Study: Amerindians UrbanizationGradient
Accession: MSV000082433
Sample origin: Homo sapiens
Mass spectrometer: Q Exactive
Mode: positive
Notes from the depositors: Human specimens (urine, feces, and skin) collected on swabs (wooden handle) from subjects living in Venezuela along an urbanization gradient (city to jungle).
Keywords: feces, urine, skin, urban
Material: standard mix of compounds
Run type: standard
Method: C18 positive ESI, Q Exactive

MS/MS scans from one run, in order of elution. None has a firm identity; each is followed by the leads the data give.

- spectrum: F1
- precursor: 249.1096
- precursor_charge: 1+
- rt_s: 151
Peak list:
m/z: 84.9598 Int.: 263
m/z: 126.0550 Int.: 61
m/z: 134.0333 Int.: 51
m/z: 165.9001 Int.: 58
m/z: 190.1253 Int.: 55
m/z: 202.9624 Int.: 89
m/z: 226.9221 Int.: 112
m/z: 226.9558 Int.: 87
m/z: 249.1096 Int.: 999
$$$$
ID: Composition C12H18NaO4+; not identified further. This ion alone may not settle the call.

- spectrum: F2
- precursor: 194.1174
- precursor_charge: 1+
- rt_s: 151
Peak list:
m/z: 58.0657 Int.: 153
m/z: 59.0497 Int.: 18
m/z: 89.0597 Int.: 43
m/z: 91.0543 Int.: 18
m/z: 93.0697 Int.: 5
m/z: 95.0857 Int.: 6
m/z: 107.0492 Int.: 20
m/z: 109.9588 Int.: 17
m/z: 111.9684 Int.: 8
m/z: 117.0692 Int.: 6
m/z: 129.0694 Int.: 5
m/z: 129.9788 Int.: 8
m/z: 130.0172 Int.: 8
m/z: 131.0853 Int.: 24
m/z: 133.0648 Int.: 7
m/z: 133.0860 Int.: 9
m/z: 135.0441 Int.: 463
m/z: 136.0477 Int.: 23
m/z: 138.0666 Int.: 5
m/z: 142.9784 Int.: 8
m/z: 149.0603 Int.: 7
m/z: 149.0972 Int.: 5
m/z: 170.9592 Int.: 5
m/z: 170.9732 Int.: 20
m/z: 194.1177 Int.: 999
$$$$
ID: [M]+ of C11H16NO2; best candidate, uncertain: (4-carboxyphenyl)methyl-trimethylazanium, C[N+](C)(C)Cc1ccc(C(=O)O)cc1. Confidence 0.56.
Ranked candidates for C11H16NO2 [M]+: (4-carboxyphenyl)methyl-trimethylazanium, C[N+](C)(C)Cc1ccc(C(=O)O)cc1, p=0.56; (3-carboxyphenyl)methyl-trimethylazanium, C[N+](C)(C)Cc1cccc(C(=O)O)c1, p=0.06; other, p=0.38
Peak formulas, by exact mass: 58.0657: C3H8N+; 107.0492: C7H7O+ loss of C4H9NO; 131.0853: C10H11+ loss of CH5NO2; 135.0441: C8H7O2+ loss of C3H9N; 194.1177: precursor

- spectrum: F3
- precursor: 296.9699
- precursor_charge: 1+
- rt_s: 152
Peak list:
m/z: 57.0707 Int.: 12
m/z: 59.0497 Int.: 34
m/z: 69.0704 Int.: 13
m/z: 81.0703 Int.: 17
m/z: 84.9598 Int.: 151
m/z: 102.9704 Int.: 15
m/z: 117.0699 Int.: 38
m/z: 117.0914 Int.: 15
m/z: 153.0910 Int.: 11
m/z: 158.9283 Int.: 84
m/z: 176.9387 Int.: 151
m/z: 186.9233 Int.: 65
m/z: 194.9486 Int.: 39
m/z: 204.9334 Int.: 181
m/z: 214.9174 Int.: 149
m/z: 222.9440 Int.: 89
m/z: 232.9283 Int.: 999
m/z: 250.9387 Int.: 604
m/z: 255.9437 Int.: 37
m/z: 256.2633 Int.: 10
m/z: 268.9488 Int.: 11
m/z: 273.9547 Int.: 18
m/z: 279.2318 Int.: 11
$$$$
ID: Reads as inorganic or metal-containing ion. Confidence 0.80.

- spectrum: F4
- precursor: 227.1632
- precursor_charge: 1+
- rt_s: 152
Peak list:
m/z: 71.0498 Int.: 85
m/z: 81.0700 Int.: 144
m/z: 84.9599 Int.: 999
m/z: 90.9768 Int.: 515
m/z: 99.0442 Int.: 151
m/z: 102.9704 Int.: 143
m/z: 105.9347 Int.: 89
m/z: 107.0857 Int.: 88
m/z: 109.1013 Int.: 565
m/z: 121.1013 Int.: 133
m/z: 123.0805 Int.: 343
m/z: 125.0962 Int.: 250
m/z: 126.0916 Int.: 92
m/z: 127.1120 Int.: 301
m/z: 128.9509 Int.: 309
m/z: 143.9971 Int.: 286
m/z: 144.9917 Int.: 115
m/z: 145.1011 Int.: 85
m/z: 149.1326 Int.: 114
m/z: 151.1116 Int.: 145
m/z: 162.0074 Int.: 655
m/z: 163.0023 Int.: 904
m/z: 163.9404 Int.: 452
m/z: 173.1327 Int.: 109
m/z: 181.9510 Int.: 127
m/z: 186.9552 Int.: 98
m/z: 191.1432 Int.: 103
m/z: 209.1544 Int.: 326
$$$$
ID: Composition C13H23O3+; not identified further. A better scan would help confirm this. Some main peaks are unassigned, so the spectrum may be mixed.

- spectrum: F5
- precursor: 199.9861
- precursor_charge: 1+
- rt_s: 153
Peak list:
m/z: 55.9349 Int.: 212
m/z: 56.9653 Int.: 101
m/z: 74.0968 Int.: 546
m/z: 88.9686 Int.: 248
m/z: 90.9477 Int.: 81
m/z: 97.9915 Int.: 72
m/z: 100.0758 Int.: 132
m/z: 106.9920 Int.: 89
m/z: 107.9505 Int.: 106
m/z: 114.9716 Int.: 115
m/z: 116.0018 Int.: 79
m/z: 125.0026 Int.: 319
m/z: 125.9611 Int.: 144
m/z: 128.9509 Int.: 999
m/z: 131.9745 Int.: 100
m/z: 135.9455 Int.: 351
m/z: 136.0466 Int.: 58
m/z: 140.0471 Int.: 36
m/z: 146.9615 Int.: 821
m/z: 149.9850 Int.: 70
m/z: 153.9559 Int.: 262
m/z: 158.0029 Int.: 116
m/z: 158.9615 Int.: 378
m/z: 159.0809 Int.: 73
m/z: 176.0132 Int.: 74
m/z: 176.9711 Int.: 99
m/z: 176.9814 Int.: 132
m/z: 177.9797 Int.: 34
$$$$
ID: Reads as inorganic or metal-containing ion. Confidence 0.80.

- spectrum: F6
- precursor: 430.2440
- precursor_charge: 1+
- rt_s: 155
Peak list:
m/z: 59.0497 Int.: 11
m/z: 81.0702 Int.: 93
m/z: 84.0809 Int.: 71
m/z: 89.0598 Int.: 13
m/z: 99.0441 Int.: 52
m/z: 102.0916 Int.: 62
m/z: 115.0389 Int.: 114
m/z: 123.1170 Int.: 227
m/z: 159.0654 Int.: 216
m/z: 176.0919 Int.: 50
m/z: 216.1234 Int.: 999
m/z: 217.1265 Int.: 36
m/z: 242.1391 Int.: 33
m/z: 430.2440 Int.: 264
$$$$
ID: [M+H]+ of C21H35NO8, probably COC(=O)CCC(=O)OCCN1C(C)(C)CC(OC(=O)CCC(=O)OC)CC1(C)C. Likely class: Carboxylic acids and derivatives. Confidence 0.78.
Ranked candidates for C21H35NO8 [M+H]+: COC(=O)CCC(=O)OCCN1C(C)(C)CC(OC(=O)CCC(=O)OC)CC1(C)C, p=0.78; other, p=0.22
Peak formulas, by exact mass: 81.0702: C6H9+; 84.0809: C5H10N+ tetrahydropyridinium (piperidine type); 99.0441: C5H7O2+; 102.0916: C5H12NO+; 115.0389: C5H7O3+ (piece *C(=O)CCC(=O)OC); 123.1170: C9H15+; 159.0654: C7H11O4+ (piece *CCOC(=O)CCC(=O)OC); 176.0919: C7H14NO4+; 216.1234: C10H18NO4+; 430.2440: precursor

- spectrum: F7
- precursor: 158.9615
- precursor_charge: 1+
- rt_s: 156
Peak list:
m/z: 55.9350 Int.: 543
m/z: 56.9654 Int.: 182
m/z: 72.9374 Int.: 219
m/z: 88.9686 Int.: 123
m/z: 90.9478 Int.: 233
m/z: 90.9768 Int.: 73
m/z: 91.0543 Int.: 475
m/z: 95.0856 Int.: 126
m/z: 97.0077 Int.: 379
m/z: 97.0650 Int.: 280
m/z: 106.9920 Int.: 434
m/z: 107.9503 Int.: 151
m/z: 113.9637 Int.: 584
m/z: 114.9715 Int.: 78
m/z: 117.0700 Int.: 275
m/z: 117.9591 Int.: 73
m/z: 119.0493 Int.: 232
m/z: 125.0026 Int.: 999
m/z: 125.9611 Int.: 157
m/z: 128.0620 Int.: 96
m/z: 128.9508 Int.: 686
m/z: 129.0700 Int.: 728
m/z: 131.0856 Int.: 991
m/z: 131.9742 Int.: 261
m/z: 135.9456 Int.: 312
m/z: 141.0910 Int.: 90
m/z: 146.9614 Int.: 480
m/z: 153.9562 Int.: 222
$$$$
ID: Probably not a sample metabolite as such: iron adduct ion, FeC3H5NO3+. Confidence 0.97.

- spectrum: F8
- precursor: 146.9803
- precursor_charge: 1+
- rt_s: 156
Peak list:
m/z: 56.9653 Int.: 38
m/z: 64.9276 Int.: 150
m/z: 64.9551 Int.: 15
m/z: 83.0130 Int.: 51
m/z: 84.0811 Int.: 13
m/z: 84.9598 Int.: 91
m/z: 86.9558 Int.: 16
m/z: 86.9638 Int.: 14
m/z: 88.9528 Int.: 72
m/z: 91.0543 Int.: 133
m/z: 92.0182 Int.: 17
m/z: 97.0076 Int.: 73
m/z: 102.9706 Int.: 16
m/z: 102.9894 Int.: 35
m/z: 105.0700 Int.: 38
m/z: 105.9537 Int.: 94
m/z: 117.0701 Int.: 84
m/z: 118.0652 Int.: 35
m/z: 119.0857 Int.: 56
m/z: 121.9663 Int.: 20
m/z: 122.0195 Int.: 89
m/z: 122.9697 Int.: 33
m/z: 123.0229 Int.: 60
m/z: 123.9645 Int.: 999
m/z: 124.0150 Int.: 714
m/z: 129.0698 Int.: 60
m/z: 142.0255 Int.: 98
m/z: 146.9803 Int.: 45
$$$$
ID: No annotation.

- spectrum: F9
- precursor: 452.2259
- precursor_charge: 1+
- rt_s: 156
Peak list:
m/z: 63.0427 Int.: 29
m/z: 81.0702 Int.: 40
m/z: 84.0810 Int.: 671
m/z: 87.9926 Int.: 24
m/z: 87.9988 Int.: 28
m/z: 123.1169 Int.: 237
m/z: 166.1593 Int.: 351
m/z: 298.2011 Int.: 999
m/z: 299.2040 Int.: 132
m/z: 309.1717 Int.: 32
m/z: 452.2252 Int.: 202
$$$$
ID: [M+Na]+ of C21H35NO8; best candidate, uncertain: COC(=O)CCC(=O)OCCN1C(C)(C)CC(OC(=O)CCC(=O)OC)CC1(C)C. Confidence 0.52.
Ranked candidates for C21H35NO8 [M+Na]+: COC(=O)CCC(=O)OCCN1C(C)(C)CC(OC(=O)CCC(=O)OC)CC1(C)C, p=0.52; other, p=0.48
Peak formulas, by exact mass: 84.0810: C5H10N+; 123.1169: C9H15+; 166.1593: C11H20N+; 298.2011: C16H28NO4+; 452.2252: precursor

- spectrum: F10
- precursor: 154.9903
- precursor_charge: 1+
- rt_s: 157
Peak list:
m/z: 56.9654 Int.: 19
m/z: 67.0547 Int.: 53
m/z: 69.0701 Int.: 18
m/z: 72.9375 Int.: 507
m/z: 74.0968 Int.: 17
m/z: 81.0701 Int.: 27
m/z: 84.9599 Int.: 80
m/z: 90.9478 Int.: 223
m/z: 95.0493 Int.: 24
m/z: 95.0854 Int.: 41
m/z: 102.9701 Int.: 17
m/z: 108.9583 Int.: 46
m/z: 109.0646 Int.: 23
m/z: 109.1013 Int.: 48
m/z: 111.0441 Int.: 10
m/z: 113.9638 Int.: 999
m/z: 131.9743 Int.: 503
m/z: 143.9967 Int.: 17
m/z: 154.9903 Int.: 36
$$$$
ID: Reads as inorganic or metal-containing ion. Confidence 0.80.

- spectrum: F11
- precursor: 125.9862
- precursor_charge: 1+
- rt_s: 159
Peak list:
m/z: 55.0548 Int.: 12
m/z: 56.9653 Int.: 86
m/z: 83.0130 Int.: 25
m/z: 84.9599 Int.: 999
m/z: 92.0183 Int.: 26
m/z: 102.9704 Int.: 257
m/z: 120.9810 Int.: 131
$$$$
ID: Probably not a sample metabolite as such: calcium adduct ion, CaC3H4NO2+. Confidence 0.65.

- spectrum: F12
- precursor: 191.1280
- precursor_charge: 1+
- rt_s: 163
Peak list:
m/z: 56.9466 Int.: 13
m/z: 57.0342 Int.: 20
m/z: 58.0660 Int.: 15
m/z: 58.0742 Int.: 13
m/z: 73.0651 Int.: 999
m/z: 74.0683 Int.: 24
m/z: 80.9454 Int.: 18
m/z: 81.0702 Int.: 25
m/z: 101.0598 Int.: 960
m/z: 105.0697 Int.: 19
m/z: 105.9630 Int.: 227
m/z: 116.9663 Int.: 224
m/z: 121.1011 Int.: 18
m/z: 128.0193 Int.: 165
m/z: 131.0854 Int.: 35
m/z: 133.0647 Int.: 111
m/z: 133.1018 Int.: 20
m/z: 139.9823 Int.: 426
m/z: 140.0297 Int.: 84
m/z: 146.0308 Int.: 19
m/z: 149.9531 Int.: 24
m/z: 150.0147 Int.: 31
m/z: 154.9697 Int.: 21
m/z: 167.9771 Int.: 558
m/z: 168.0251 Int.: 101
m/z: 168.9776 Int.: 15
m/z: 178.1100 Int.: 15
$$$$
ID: Likely formula C9H18O4 ([M+H]+, ion C9H19O4+). Confidence 0.89.
Ranked candidates for C9H18O4 [M+H]+: 1-(1-methoxypropan-2-yloxy)propan-2-yl acetate, COCC(C)OCC(C)OC(C)=O, p=0.24; other, p=0.76
Peak formulas, by exact mass: 73.0651: C4H9O+; 101.0598: C5H9O2+ loss of C4H10O2

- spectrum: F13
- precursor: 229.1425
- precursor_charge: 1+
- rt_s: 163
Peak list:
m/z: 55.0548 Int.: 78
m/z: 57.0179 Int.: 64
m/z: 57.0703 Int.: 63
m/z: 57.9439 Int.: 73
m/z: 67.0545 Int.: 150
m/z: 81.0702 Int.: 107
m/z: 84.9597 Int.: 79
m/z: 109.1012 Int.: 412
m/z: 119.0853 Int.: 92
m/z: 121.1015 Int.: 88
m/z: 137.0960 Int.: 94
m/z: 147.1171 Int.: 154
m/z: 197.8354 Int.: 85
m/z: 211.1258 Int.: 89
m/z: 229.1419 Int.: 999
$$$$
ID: Fragments with one fitting formula: 121.1015 C9H13+, 109.1012 C8H13+, 81.0702 C6H9+, 67.0545 C5H7+, 57.0703 C4H9+, 55.0548 C4H7+. Formula candidates: C12H21O4+ (score 0.32, explains 70%).

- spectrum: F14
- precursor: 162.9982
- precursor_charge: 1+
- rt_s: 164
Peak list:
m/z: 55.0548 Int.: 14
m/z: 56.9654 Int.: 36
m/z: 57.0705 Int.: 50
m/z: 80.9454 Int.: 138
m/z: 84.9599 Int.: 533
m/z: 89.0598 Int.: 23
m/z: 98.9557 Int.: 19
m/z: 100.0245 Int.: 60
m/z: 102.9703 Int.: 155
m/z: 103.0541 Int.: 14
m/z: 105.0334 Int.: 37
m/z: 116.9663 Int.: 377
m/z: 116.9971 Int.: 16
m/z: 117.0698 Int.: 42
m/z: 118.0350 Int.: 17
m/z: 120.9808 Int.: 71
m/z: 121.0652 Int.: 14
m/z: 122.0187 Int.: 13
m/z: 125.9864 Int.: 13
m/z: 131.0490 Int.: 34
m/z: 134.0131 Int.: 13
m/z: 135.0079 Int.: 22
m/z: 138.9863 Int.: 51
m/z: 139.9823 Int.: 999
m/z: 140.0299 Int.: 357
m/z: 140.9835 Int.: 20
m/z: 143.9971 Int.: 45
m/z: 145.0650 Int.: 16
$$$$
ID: Reads as inorganic or metal-containing ion. Confidence 0.80.

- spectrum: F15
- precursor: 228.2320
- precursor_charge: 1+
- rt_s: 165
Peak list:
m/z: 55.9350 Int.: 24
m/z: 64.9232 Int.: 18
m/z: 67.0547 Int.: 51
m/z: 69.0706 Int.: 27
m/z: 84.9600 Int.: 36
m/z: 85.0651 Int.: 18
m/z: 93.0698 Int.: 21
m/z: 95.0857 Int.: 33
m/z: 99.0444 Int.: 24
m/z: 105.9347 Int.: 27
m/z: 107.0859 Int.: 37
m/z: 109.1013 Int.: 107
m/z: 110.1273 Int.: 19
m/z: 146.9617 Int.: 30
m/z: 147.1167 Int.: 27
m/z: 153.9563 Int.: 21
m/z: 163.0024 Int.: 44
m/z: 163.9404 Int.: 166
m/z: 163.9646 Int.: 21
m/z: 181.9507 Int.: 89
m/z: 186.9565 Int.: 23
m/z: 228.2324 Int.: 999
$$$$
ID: Best ion formula, uncertain: C14H30NO+. The call may need more than this one scan.

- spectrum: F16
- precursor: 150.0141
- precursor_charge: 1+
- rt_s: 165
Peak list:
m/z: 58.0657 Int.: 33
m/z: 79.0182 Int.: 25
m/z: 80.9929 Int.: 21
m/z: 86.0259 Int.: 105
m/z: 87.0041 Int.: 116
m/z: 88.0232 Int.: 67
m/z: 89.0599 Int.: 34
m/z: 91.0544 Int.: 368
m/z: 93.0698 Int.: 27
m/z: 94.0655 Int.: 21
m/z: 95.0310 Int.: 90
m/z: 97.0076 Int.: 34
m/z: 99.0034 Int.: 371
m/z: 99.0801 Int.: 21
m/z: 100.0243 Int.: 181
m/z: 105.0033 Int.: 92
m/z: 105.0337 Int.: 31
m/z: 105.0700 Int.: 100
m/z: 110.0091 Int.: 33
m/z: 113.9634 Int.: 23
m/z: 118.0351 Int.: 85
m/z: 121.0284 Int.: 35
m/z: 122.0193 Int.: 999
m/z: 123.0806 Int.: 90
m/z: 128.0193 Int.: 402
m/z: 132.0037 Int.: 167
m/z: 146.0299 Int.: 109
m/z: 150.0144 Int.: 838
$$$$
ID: Mass differences fit H2O to 132.0037, CO to 122.0193.

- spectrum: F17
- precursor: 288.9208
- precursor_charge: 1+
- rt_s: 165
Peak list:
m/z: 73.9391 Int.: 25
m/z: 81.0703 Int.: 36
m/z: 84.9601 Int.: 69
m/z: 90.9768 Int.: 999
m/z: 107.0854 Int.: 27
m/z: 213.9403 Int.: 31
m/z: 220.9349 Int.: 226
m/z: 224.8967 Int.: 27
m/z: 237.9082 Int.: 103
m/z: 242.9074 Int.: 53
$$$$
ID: Reads as inorganic or metal-containing ion. Confidence 0.80.

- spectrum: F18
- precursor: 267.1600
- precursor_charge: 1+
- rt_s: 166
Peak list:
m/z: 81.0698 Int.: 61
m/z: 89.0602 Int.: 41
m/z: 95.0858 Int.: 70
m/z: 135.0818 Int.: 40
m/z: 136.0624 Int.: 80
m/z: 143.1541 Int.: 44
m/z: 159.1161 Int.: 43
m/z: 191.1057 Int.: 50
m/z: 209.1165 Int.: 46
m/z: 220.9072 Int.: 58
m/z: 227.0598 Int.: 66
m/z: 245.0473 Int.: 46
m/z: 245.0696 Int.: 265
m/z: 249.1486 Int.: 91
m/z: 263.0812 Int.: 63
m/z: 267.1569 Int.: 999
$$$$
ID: Mass differences fit H2O to 249.1486. Fragments with one fitting formula: 143.1541 C8H19N2+, 95.0858 C7H11+, 89.0602 C4H9O2+, 81.0698 C6H9+. Commonly read as 89.0602 (polyethylene glycol unit), though other structures fit.

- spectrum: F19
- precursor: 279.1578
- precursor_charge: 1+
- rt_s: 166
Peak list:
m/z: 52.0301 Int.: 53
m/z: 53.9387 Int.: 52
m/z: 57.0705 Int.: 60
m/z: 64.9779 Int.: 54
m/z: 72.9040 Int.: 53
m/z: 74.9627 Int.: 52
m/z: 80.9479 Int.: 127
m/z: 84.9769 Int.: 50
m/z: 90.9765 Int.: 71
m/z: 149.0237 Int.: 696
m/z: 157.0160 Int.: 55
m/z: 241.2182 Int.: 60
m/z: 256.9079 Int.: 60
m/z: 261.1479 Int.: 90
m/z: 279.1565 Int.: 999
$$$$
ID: Mass differences fit H2O to 261.1479. Formula candidates: C16H23O4+ (score 0.67, explains 39%). Top candidate: [M+H]+ of C16H22O4. Assuming C16H23O4+: fragments: 261.1479 C16H21O3+, 149.0237 C8H5O3+, 57.0705 C4H9+.
